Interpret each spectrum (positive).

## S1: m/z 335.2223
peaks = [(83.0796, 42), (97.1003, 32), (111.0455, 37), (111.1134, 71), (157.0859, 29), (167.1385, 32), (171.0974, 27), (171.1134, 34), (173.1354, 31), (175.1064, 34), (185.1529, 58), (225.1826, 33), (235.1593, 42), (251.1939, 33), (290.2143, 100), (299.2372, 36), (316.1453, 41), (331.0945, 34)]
Composition C20H31O4+; not identified further. A better scan would help confirm this. Some main peaks are unassigned, so the spectrum may be mixed. RT = 4.8 min

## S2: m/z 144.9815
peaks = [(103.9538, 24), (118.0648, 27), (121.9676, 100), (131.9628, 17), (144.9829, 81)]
Reads as inorganic or metal-containing ion. RT = 4.7 min

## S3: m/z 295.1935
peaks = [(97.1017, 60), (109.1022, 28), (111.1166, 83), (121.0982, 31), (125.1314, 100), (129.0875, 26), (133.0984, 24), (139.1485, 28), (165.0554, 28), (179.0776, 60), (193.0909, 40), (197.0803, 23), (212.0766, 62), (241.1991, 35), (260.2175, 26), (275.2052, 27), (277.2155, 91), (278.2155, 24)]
Tentative composition C14H31O4S+. Some main peaks are unassigned, so the spectrum may be mixed. RT = 4.6 min

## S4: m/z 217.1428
peaks = [(84.9873, 3), (111.0793, 8, "C7H11O+"), (125.0936, 7), (139.0737, 11), (153.9441, 8), (171.1362, 9), (188.1151, 10), (189.1147, 9), (190.1184, 7), (199.9962, 7), (203.1278, 100, "C10H19O4+ loss of CH2"), (204.1305, 14)]
Tentatively 10-Methoxy-10-oxodecanoic acid, COC(=O)CCCCCCCCC(=O)O or a related isomer (C11H20O4, [M+H]+). A better scan would help confirm this. RT = 4.9 min.
Ranked candidates for C11H20O4 [M+H]+: Undecanedioic acid, O=C(O)CCCCCCCCCC(=O)O, p=0.13 | Dimethyl azelate, COC(=O)CCCCCCCC(=O)OC, p=0.09 | 10-Methoxy-10-oxodecanoic acid, COC(=O)CCCCCCCCC(=O)O, p=0.06 | something else, p=0.72

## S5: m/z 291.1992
peaks = [(273.1884, 100, "C15H29O2S+ loss of H2O"), (274.1915, 14), (291.1988, 21, "precursor")]
Ion C15H31O3S+, likely [M+H]+ of C15H30O3S; structure open. RT = 4.8 min

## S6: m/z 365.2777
peaks = [(126.0507, 5), (177.1308, 2), (211.9076, 2), (231.1510, 2), (240.2310, 13, "C15H30NO+"), (241.2362, 4), (257.1962, 1), (261.1503, 3), (262.2118, 16, "C15H29NNaO+"), (263.2246, 2), (265.1814, 1), (307.2680, 8), (308.2815, 4), (309.2786, 3), (353.2578, 1), (355.2774, 2), (362.8602, 1), (365.2777, 100, "precursor")]
Tentatively Lauramidopropyl betaine, CCCCCCCCCCCC(=O)NCCC[N+](C)(C)CC(=O)[O-] or a related isomer (C19H38N2O3, [M+Na]+). A better scan would help confirm this. RT = 4.7 min.
Ranked candidates for C19H38N2O3 [M+Na]+: Lauramidopropyl betaine, CCCCCCCCCCCC(=O)NCCC[N+](C)(C)CC(=O)[O-], p=0.57 | methyl (2S)-6-amino-2-(dodecanoylamino)hexanoate, CCCCCCCCCCCC(=O)NC(CCCCN)C(=O)OC, p=0.03 | something else, p=0.40

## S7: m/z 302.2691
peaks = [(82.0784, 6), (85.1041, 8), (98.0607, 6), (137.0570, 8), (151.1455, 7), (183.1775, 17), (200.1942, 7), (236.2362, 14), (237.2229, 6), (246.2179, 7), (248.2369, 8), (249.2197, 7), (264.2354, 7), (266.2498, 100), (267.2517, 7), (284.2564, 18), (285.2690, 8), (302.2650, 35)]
Tentative composition C17H36NO3+. RT = 4.8 min

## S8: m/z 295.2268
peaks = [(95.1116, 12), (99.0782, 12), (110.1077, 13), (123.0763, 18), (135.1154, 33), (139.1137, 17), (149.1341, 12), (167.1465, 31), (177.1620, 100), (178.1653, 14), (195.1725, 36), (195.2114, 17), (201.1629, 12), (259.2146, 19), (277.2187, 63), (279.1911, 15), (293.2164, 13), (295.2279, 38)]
Composition C18H31O3+; not identified further. RT = 4.8 min

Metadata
Source: Homo sapiens
Mass spectrometer: maXis
Preparation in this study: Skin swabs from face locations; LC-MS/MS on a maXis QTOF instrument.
This injection: time: day 14, 24 hours after use; treatment: Colgate facial cleanser; material: facial skin swab
Dataset: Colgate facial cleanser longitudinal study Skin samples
Keywords: Facial cleanser, skin, temporal
MassIVE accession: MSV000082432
